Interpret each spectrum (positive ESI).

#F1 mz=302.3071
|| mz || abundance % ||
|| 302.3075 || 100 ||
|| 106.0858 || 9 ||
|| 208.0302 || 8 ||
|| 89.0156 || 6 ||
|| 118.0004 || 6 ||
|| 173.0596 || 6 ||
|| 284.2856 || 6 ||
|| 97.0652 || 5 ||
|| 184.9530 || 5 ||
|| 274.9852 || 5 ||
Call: Ion formula probably C18H40NO2+. A better scan would help confirm this. tR 272 s.

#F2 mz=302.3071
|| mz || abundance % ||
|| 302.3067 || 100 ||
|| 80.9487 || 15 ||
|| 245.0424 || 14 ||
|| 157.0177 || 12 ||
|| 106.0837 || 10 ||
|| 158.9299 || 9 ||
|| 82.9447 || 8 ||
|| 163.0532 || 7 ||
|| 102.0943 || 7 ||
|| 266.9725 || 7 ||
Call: Ion formula probably C18H40NO2+. A better scan would help confirm this. tR 273 s.

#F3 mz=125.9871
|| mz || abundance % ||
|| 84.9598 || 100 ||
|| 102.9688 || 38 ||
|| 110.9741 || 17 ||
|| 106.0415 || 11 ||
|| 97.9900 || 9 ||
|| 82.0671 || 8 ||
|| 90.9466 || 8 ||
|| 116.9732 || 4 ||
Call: Likely inorganic or metal-containing ion. Confidence 0.80. tR 256 s.

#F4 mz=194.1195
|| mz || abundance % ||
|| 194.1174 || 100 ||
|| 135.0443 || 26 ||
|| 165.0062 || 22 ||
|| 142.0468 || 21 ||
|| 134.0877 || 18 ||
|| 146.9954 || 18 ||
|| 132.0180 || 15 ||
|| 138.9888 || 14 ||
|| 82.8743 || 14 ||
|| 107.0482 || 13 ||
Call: Ion formula probably C11H16NO2+. A better scan would help confirm this. tR 263 s.

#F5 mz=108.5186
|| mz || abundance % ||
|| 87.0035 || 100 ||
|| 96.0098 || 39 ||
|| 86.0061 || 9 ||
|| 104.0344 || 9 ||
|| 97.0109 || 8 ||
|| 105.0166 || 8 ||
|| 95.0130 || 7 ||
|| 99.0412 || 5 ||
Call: No confident match or formula. tR 282 s.

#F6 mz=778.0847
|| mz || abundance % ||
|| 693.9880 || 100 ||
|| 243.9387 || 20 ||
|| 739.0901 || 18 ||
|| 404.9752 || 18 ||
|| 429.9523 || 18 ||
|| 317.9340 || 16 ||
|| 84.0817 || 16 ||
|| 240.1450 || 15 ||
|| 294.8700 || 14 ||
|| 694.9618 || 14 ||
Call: No confident match or formula. tR 270 s.

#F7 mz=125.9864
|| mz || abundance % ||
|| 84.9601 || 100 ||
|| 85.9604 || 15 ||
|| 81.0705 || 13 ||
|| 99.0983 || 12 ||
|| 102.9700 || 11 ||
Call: Likely inorganic or metal-containing ion. A better scan would help confirm this. Confidence 0.71. tR 261 s.

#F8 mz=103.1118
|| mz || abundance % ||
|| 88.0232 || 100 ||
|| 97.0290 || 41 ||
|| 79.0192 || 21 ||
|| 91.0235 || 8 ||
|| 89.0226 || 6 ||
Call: Ion C6H15O+, likely [M+H]+ of C6H14O; structure open. Much of the strong signal is not assigned to this ion. tR 260 s.

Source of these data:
MS platform: maXis
Run type: blank
Project: CMI - UVA Fecal Metabolomics 10.11.2018
